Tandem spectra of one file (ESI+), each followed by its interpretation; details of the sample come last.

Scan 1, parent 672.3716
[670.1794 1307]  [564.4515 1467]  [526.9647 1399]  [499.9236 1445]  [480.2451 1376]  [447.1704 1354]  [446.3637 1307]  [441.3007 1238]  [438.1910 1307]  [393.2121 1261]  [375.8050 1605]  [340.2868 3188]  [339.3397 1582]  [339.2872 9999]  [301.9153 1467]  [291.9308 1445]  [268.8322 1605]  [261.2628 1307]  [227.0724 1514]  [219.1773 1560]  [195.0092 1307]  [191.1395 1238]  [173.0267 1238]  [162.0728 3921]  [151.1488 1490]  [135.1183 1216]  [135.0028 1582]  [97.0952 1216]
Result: A weak lead: PI 21:1, C30H55O13P, [M+NH4]+. RT = 387 s

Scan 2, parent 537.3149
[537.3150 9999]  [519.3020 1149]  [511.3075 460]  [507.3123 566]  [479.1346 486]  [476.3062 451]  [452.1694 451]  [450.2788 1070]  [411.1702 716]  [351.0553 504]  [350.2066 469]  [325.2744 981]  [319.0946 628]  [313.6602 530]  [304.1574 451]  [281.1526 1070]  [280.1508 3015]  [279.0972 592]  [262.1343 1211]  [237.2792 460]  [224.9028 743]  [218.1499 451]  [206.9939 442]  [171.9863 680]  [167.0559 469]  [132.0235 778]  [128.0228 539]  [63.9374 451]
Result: Ion formula probably C26H46N2NaO8+. RT = 391 s.
Assigned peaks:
- 537.3150: C26H46N2NaO8+ (precursor)
- 519.3020: C26H44N2NaO7+ loss of H2O
- 450.2788: C23H41NNaO6+ loss of C3H5NO2
- 411.1702: C17H28N2NaO8+
- 325.2744: C20H37O3+
- 280.1508: C13H23NNaO4+
- 218.1499: C12H21NNaO+
- 167.0559: C5H11O6+

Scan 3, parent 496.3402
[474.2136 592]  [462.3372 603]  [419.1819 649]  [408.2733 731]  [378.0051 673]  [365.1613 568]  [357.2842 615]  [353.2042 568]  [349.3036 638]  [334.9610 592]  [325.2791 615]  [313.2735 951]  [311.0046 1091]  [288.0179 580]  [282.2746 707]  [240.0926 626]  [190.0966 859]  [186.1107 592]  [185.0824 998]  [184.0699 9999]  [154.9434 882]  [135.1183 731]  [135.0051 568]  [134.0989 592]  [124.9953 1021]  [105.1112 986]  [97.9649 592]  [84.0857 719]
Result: Ion formula C24H51NO7P+; adduct and structure open. RT = 398 s

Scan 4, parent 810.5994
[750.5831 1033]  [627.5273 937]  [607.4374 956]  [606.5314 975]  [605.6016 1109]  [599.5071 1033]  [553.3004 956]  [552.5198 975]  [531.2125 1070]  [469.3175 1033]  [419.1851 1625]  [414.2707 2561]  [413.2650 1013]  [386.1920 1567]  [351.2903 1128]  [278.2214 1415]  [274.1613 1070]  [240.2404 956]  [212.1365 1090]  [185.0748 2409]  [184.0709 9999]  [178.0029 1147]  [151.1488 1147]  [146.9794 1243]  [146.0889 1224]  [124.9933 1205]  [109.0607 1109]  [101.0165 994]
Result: Ion C46H85NO8P+, likely [M+H]+ of C46H84NO8P; structure open. Likely class: Glycerophospholipids. RT = 447 s.
Assigned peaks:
- 605.6016: C44H77+
- 351.2903: C22H39O3+
- 151.1488: C11H19+

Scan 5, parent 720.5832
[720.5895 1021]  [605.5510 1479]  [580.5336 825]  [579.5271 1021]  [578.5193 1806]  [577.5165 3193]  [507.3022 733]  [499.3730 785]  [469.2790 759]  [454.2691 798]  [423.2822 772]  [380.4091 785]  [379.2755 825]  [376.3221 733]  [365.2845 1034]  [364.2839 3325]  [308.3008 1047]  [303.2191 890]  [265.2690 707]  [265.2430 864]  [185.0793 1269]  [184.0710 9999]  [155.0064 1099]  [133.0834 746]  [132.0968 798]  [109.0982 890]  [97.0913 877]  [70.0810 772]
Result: Ion formula probably C40H83NO7P+. This scan alone may not settle the call. RT = 519 s.
Assigned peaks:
- 720.5895: C40H83NO7P+ (precursor)
- 605.5510: C39H73O4+
- 577.5165: C37H69O4+
- 499.3730: C25H56O7P+
- 423.2822: C21H44O6P+
- 376.3221: C24H42NO2+
- 364.2839: C22H38NO3+
- 185.0793: C9H13O4+

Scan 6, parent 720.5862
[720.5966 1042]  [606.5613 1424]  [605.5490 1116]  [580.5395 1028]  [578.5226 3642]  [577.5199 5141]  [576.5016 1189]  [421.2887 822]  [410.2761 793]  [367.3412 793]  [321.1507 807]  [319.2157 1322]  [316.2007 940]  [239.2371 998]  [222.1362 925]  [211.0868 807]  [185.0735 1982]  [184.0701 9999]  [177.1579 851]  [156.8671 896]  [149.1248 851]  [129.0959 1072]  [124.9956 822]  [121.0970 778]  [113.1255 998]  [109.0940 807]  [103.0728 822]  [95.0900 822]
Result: Ion C40H83NO7P+, likely [M+H]+ of C40H82NO7P; structure open. Likely class: Glycerophospholipids. This scan alone may not settle the call. RT = 522 s.
Assigned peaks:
- 606.5613: C35H77NO4P+
- 605.5490: C39H73O4+
- 578.5226: C33H73NO4P+
- 577.5199: C37H69O4+
- 316.2007: C16H31NO3P+
- 239.2371: C16H31O+

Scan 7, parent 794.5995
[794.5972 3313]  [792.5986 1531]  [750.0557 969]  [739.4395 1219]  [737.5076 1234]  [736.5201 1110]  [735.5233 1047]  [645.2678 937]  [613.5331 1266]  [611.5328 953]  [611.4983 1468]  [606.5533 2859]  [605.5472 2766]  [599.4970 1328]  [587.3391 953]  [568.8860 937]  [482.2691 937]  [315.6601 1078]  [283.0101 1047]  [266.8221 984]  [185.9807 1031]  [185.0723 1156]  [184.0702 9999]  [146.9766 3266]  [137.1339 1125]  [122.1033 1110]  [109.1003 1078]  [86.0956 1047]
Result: Ion formula probably C46H85NO7P+. This scan alone may not settle the call. RT = 547 s

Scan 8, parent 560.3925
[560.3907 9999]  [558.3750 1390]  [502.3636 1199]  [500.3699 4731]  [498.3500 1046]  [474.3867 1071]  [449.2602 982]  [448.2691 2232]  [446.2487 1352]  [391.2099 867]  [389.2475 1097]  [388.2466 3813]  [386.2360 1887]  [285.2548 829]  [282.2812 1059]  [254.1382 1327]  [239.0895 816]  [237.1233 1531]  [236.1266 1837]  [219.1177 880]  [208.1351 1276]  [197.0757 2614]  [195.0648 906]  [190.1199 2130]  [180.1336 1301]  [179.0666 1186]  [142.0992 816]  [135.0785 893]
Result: Ion C31H55NNaO6+, likely [M+Na]+ of C31H55NO6; structure open. This scan alone may not settle the call. RT = 583 s.
Assigned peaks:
- 560.3907: C31H55NNaO6+ (precursor)
- 500.3699: C29H51NNaO4+ loss of C2H4O2
- 498.3500: C29H49NNaO4+ loss of C2H6O2
- 474.3867: C28H53NNaO3+ loss of C3H2O3
- 448.2691: C23H39NNaO6+
- 446.2487: C23H37NNaO6+
- 391.2099: C20H32NaO6+
- 388.2466: C21H35NNaO4+
- 254.1382: C13H20NO4+
- 219.1177: C17H15+
- 195.0648: C10H11O4+
- 190.1199: C10H17NNaO+
- 179.0666: C8H12NaO3+
- 135.0785: C7H12NaO+

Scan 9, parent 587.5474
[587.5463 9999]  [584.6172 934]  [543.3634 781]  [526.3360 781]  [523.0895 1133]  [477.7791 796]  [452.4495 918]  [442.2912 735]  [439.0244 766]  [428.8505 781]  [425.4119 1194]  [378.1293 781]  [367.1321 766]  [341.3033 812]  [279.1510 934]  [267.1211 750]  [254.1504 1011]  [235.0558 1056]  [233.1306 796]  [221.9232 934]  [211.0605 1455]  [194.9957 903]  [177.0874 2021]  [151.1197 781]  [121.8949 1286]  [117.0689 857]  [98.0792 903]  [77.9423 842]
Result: Ion formula C36H72N2NaO2+; adduct and structure open. This ion alone may not settle the call. RT = 614 s

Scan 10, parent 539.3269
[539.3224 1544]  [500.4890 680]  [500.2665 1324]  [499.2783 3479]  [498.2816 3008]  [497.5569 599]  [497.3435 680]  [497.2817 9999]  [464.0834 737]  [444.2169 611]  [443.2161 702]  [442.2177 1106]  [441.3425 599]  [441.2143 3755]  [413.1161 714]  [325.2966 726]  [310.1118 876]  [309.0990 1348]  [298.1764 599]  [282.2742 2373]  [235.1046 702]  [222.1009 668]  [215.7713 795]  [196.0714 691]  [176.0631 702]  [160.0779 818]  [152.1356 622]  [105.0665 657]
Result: Ion formula probably C31H49NaO4P+. This ion alone may not settle the call. RT = 623 s.
Assigned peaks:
- 539.3224: C31H49NaO4P+ (precursor)
- 497.2817: C28H43NaO4P+ loss of C3H6
- 441.2143: C24H35NaO4P+ loss of C7H14
- 235.1046: C8H21NaO4P+

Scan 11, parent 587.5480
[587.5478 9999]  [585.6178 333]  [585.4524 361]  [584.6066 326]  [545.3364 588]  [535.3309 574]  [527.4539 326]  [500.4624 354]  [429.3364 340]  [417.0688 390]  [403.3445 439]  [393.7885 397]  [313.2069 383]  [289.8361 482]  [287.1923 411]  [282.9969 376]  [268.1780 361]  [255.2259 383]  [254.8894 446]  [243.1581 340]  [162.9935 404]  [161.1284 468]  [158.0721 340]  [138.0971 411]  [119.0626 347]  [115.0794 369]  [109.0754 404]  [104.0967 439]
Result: Ion formula probably C36H72N2NaO2+. This ion alone may not settle the call. RT = 623 s

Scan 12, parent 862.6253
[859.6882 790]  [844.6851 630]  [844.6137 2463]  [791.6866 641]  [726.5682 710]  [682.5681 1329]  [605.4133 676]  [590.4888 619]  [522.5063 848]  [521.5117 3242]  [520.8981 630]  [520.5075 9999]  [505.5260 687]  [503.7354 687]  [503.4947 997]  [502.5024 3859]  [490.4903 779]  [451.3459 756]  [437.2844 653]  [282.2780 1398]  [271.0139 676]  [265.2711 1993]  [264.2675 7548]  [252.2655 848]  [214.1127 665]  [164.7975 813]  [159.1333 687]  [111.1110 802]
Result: A weak lead: Hex2Cer 34:1;O2, C46H87NO13, [M+H]+. RT = 626 s.
Assigned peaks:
- 844.6137: C46H86NO12+ loss of H2O
- 520.5075: C34H66NO2+
- 282.2780: C18H36NO+
- 264.2675: C18H34N+
- 252.2655: C17H34N+

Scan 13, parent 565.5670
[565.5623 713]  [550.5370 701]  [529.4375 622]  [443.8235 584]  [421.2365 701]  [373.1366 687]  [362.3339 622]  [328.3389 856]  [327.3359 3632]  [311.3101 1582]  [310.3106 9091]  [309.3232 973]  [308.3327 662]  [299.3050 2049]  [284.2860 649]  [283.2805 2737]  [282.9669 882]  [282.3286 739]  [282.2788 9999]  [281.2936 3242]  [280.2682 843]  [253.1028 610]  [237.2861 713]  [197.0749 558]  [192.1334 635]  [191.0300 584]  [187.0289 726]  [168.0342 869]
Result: [M+H]+ of C36H72N2O2; a weak lead is N-[2-(hexadecanoylamino)ethyl]octadecanamide, CCCCCCCCCCCCCCCCCC(=O)NCCNC(=O)CCCCCCCCCCCCCCC or something close to it. RT = 633 s.
Assigned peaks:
- 565.5623: C36H73N2O2+ (precursor)
- 327.3359: C20H43N2O+
- 310.3106: C20H40NO+
- 309.3232: C20H41N2+
- 308.3327: C21H42N+
- 299.3050: C18H39N2O+
- 282.2788: C18H36NO+
- 281.2936: C18H37N2+
Ranked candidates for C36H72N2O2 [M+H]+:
- N-[2-(hexadecanoylamino)ethyl]octadecanamide, CCCCCCCCCCCCCCCCCC(=O)NCCNC(=O)CCCCCCCCCCCCCCC (0.70)
- none of these (0.30)

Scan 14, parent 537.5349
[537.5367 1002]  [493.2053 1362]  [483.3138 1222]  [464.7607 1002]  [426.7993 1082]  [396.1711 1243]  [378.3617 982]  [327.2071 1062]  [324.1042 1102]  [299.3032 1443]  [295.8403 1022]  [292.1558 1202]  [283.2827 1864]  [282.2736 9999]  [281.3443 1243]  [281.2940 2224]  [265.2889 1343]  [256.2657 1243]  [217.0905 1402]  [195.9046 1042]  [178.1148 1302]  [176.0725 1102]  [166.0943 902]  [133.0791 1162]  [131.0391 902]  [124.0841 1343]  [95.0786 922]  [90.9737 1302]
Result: Ion formula probably C34H69N2O2+. Some main peaks are unassigned, so the spectrum may be mixed. RT = 666 s

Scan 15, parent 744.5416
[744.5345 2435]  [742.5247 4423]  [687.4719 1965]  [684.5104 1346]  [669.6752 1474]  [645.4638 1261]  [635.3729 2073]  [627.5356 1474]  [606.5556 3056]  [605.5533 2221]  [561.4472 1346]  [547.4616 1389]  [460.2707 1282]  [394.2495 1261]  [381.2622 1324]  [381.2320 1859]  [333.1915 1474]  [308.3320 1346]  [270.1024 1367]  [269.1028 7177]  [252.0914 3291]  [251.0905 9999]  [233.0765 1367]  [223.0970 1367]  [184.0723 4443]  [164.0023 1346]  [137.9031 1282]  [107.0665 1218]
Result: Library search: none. Ranked ion formulas (unconfirmed): C44H74NO8+ 0.26. RT = 669 s

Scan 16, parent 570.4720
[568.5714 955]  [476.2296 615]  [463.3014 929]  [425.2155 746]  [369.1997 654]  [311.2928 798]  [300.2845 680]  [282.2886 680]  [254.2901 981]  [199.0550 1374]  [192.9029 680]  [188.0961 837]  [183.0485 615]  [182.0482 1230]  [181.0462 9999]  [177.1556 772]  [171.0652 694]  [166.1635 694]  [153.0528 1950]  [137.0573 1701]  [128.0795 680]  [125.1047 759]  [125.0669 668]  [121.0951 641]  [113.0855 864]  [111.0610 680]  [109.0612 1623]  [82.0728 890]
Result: Ion formula probably C33H64NO6+. This scan alone may not settle the call. Some main peaks are unassigned, so the spectrum may be mixed. RT = 700 s

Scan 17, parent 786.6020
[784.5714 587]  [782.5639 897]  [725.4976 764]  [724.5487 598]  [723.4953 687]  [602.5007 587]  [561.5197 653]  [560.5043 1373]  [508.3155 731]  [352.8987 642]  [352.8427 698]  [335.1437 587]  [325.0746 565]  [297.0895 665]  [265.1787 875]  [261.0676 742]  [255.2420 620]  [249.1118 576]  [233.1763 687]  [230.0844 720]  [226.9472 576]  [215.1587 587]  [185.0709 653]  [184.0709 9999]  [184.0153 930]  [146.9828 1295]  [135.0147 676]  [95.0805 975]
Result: Ion formula probably C44H85NO8P+. Likely class: Glycerophospholipids. RT = 765 s.
Assigned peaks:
- 561.5197: C37H69O3+
- 560.5043: C36H66NO3+
- 265.1787: C16H25O3+
- 249.1118: C14H17O4+
- 184.0153: C7H7NO3P+
- 146.9828: C4H4O4P+

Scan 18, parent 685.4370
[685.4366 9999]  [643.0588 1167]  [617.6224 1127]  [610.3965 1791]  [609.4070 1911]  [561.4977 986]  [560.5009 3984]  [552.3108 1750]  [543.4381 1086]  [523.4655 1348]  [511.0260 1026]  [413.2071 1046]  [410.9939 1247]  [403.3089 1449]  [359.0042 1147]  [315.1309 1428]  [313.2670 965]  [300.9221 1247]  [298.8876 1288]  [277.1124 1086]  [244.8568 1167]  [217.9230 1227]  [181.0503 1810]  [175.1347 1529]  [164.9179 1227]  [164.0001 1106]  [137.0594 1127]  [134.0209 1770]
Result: Ion formula probably C42H63NaO4P+. This ion alone may not settle the call. RT = 768 s

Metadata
Source given for the study: Homo sapiens
Acquired on: maXis
Preparation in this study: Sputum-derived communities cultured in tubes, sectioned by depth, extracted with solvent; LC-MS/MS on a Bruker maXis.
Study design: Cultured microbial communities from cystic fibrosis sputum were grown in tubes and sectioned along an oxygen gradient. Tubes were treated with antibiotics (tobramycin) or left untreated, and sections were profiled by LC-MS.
Treatment: untreated
Material: sputum culture section
Data set: 3D WinCF Tubes
Tags: cystic fibrosis
MassIVE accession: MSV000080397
